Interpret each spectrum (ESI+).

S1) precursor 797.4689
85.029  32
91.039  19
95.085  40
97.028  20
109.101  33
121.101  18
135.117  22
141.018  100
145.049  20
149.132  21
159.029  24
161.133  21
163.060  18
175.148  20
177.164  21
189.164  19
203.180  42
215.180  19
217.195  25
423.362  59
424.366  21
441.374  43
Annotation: [M+H]+ of C42H68O14; a weak lead is Soyasaponin III, CC1(C)CC(O)C2(C)CCC3(C)C(=CCC4C5(C)CCC(OC6OC(C(=O)O)C(O)C(O)C6OC6OC(CO)C(O)C(O)C6O)C(C)(CO)C5CCC43C)C2C1 or something close to it. (p = 0.52). Retention time: 4.5 min.
Peak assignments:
- 85.029: C4H5O2+
- 91.039: C3H7O3+
- 95.085: C7H11+
- 97.028: C5H5O2+
- 109.101: C8H13+
- 135.117: C10H15+
- 141.018: C6H5O4+
- 145.049: C6H9O4+
- 149.132: C11H17+
- 159.029: C6H7O5+
- 161.133: C12H17+
- 163.060: C6H11O5+
- 175.148: C13H19+
- 177.164: C13H21+
- 189.164: C14H21+
- 203.180: C15H23+
- 215.180: C16H23+
- 217.195: C16H25+
- 423.362: C30H47O+
- 441.374: C30H49O2+
Candidates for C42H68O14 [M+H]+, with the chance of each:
- 29% Soyasaponin III, CC1(C)CC(O)C2(C)CCC3(C)C(=CCC4C5(C)CCC(OC6OC(C(=O)O)C(O)C(O)C6OC6OC(CO)C(O)C(O)C6O)C(C)(CO)C5CCC43C)C2C1
- 71% not listed

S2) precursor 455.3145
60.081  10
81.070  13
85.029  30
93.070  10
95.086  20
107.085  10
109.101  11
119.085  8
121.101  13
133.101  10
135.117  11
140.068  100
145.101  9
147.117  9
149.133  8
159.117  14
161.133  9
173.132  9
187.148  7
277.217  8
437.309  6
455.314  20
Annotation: Ion formula C29H43O4+; adduct and structure open. (p = 1.00). Retention time: 4.5 min.
Peak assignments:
- 81.070: C6H9+
- 85.029: C4H5O2+
- 93.070: C7H9+
- 95.086: C7H11+
- 107.085: C8H11+
- 109.101: C8H13+
- 119.085: C9H11+
- 133.101: C10H13+
- 135.117: C10H15+
- 145.101: C11H13+
- 147.117: C11H15+
- 149.133: C11H17+
- 159.117: C12H15+
- 161.133: C12H17+
- 173.132: C13H17+
- 187.148: C14H19+
- 277.217: C18H29O2+ loss of C11H14O2
- 455.314: C29H43O4+ (precursor)

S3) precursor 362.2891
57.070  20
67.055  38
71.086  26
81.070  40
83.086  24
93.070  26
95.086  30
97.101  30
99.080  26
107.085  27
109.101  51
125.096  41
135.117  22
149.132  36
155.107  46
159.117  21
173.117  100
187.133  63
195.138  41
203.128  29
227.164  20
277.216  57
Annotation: Ion C19H40NO5+, likely [M+NH4]+ of C19H36O5; structure open. Class: Fatty Acyls. (p = 0.97). Retention time: 4.5 min.
Peak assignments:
- 57.070: C4H9+
- 67.055: C5H7+
- 71.086: C5H11+
- 81.070: C6H9+
- 83.086: C6H11+
- 93.070: C7H9+
- 95.086: C7H11+
- 97.101: C7H13+
- 99.080: C6H11O+
- 107.085: C8H11+
- 109.101: C8H13+
- 125.096: C8H13O+
- 135.117: C10H15+
- 149.132: C11H17+
- 155.107: C9H15O2+
- 159.117: C12H15+
- 173.117: C9H17O3+ loss of C10H23NO2
- 187.133: C10H19O3+ loss of C9H21NO2
- 195.138: C12H19O2+ loss of C7H21NO3
- 203.128: C10H19O4+ loss of C9H21NO
- 277.216: C18H29O2+ loss of CH11NO3

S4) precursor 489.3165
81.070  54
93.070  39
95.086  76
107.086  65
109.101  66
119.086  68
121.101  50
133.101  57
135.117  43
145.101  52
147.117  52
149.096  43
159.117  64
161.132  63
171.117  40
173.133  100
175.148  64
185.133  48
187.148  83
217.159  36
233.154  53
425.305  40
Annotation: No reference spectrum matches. Formula candidates: C24H45N2O8+ (96% of fragment height). By mass alone: 173.133 C13H17+, 171.117 C13H15+, 161.132 C12H17+, 159.117 C12H15+, 147.117 C11H15+, 145.101 C11H13+, 135.117 C10H15+, 133.101 C10H13+, 119.086 C9H11+, 109.101 C8H13+, 107.086 C8H11+, 95.086 C7H11+, 93.070 C7H9+, 81.070 C6H9+. Retention time: 4.6 min.

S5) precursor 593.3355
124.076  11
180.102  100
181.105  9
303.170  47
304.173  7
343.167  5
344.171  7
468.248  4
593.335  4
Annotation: [M+H]+ of C33H44N4O6; best candidate, uncertain: Urobilinogen, CCC1=C(C)C(Cc2[nH]c(Cc3[nH]c(CC4NC(=O)C(C)=C4CC)c(C)c3CCC(=O)O)c(CCC(=O)O)c2C)NC1=O. Class: Tetrapyrroles and derivatives. (p = 0.64). Retention time: 4.5 min.
Peak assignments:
- 124.076: C7H10NO+
- 180.102: C10H14NO2+
- 303.170: C17H23N2O3+
- 343.167: C19H23N2O4+
- 468.248: C26H34N3O5+ loss of C7H11NO
- 593.335: C33H45N4O6+ (precursor)
Candidates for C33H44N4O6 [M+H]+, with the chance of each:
- 64% Urobilinogen, CCC1=C(C)C(Cc2[nH]c(Cc3[nH]c(CC4NC(=O)C(C)=C4CC)c(C)c3CCC(=O)O)c(CCC(=O)O)c2C)NC1=O
- 6% CCC1=C(C)C(Cc2[nH]c(Cc3[nH]c(CC4NC(=O)C(CC)=C4C)c(C)c3CCC(=O)O)c(CCC(=O)O)c2C)NC1=O
- 30% not listed

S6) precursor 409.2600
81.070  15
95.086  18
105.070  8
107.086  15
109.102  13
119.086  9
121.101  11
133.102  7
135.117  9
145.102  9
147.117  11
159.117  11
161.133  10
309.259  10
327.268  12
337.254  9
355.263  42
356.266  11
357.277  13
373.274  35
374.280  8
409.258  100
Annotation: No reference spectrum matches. No formula scored well. By mass alone: 161.133 C12H17+, 159.117 C12H15+, 147.117 C11H15+, 145.102 C11H13+, 135.117 C10H15+, 133.102 C10H13+, 119.086 C9H11+, 109.102 C8H13+, 107.086 C8H11+, 105.070 C8H9+, 95.086 C7H11+, 81.070 C6H9+. Retention time: 4.6 min.

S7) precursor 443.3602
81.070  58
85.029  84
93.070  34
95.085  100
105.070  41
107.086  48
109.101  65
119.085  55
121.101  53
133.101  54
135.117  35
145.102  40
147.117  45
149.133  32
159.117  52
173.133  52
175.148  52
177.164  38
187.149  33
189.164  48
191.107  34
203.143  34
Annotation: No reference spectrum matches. Formula candidates: C28H47N2O2+ (100% of fragment height); C23H47N4O4+ (100% of fragment height). By mass alone: 173.133 C13H17+, 159.117 C12H15+, 149.133 C11H17+, 147.117 C11H15+, 145.102 C11H13+, 135.117 C10H15+, 133.101 C10H13+, 119.085 C9H11+, 109.101 C8H13+, 107.086 C8H11+, 105.070 C8H9+, 95.085 C7H11+, 93.070 C7H9+, 85.029 C4H5O2+, 81.070 C6H9+. Retention time: 4.6 min.

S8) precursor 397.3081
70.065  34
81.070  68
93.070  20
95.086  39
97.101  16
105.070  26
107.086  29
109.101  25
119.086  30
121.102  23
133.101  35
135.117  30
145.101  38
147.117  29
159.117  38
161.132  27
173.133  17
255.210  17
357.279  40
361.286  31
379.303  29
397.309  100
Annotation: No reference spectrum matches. No formula scored well. Losses from the precursor: 2 H2O to 361.286. By mass alone: 173.133 C13H17+, 161.132 C12H17+, 159.117 C12H15+, 147.117 C11H15+, 145.101 C11H13+, 135.117 C10H15+, 133.101 C10H13+, 119.086 C9H11+, 109.101 C8H13+, 107.086 C8H11+, 105.070 C8H9+, 97.101 C7H13+, 95.086 C7H11+, 93.070 C7H9+, 81.070 C6H9+, 70.065 C4H8N+. Possible markers: 70.065 (proline immonium). Retention time: 4.5 min.

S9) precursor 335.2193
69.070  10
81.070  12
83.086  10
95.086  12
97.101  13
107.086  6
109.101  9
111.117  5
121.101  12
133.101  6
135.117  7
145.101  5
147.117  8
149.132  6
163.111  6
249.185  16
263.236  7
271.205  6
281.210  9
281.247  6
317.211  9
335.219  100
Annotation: A weak lead: FA 18:2;O2, C18H32O4, [M+Na]+. (p = 0.67). Retention time: 4.5 min.
Peak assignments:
- 69.070: C5H9+
- 81.070: C6H9+
- 83.086: C6H11+
- 95.086: C7H11+
- 97.101: C7H13+
- 107.086: C8H11+
- 109.101: C8H13+
- 111.117: C8H15+
- 133.101: C10H13+
- 135.117: C10H15+
- 145.101: C11H13+ loss of C7H19NaO4
- 147.117: C11H15+ loss of C7H17NaO4
- 149.132: C11H17+ loss of C7H15NaO4
- 163.111: C11H15O+ loss of C7H17NaO3
- 249.185: C16H25O2+ loss of C2H7NaO2
- 271.205: C17H28NaO+ loss of CH2O2 + H2O
- 335.219: C18H32NaO4+ (precursor)

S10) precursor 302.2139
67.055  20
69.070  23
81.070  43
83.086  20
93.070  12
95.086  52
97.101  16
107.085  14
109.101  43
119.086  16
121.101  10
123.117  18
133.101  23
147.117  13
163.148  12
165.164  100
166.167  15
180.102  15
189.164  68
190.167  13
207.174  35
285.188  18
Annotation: Ion formula probably C16H32NO2S+. (p = 0.81). Retention time: 4.5 min.
Peak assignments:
- 67.055: C5H7+
- 69.070: C5H9+
- 81.070: C6H9+
- 83.086: C6H11+
- 93.070: C7H9+
- 95.086: C7H11+
- 97.101: C7H13+
- 107.085: C8H11+ loss of C8H21NO2S
- 109.101: C8H13+ loss of C8H19NO2S
- 119.086: C9H11+ loss of C7H21NO2S
- 123.117: C9H15+ loss of C7H17NO2S
- 133.101: C10H13+ loss of C6H19NO2S
- 147.117: C11H15+ loss of C5H17NO2S
- 163.148: C12H19+ loss of C4H13NO2S
- 165.164: C12H21+ loss of C4H11NO2S
- 189.164: C14H21+ loss of C2H11NO2S
- 207.174: C14H23O+ loss of C2H9NOS
- 285.188: C16H29O2S+ loss of NH3

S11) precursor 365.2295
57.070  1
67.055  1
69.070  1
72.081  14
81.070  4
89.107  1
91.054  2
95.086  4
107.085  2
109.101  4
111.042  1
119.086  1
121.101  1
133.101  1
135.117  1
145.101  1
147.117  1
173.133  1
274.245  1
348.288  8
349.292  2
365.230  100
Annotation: Ion formula probably C21H33O5+. A better scan would help confirm this. Retention time: 4.6 min.

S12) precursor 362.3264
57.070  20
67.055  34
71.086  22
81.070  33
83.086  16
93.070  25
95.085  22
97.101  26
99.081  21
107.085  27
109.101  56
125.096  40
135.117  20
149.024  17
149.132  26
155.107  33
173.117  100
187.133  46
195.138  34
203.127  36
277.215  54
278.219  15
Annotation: Ion C20H44NO4+, likely [M+NH4]+ of C20H40O4; structure open. A better scan would help confirm this. (p = 0.79). Retention time: 4.5 min.
Peak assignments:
- 57.070: C4H9+
- 67.055: C5H7+
- 71.086: C5H11+
- 81.070: C6H9+
- 83.086: C6H11+
- 93.070: C7H9+
- 95.085: C7H11+
- 97.101: C7H13+
- 99.081: C6H11O+
- 107.085: C8H11+
- 109.101: C8H13+
- 125.096: C8H13O+
- 135.117: C10H15+
- 149.132: C11H17+
- 155.107: C9H15O2+
- 173.117: C9H17O3+ loss of C11H27NO
- 187.133: C10H19O3+ loss of C10H25NO
- 195.138: C12H19O2+ loss of C8H25NO2

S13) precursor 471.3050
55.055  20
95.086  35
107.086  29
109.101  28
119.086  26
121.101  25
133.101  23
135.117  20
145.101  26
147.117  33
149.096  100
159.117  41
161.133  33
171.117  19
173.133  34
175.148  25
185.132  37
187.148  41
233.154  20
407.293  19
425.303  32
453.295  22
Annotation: Ion formula probably C27H44NaO5+. Another ion of the same compound would help confirm this. (p = 0.59). Retention time: 4.5 min.
Peak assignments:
- 55.055: C4H7+
- 95.086: C7H11+
- 107.086: C8H11+
- 109.101: C8H13+
- 119.086: C9H11+
- 133.101: C10H13+
- 135.117: C10H15+
- 145.101: C11H13+
- 147.117: C11H15+
- 149.096: C10H13O+
- 159.117: C12H15+
- 161.133: C12H17+
- 171.117: C13H15+
- 173.133: C13H17+
- 175.148: C13H19+
- 185.132: C14H17+
- 187.148: C14H19+
- 233.154: C15H21O2+
- 407.293: C26H40NaO2+ loss of CH2O2 + H2O
- 425.303: C26H42NaO3+ loss of CH2O2
- 453.295: C27H42NaO4+ loss of H2O

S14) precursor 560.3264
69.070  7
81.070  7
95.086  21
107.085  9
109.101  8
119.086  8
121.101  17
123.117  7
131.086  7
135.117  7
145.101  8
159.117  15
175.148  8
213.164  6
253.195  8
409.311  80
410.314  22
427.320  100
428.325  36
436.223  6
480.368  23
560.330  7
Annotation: Ion formula probably C28H50NO8S+. Retention time: 4.6 min.

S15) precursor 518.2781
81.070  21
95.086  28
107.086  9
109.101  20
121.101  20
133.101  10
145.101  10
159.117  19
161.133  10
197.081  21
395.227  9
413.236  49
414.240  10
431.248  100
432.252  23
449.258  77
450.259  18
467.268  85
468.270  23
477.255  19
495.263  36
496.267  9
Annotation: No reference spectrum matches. Formula candidates: C25H44NO8S+ (91% of fragment height). By mass alone: 161.133 C12H17+, 159.117 C12H15+, 145.101 C11H13+, 133.101 C10H13+, 109.101 C8H13+, 107.086 C8H11+, 95.086 C7H11+, 81.070 C6H9+. Retention time: 4.6 min.

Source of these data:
Species: Mus musculus
Acquired on: Q Exactive
Preparation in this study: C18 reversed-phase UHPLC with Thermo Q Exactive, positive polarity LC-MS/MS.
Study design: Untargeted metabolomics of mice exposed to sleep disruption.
Strain: C57BL/6N
Method: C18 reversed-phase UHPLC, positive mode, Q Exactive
Treatment: sleep disruption (group not specified)
Study: ONR MouseStudy
MassIVE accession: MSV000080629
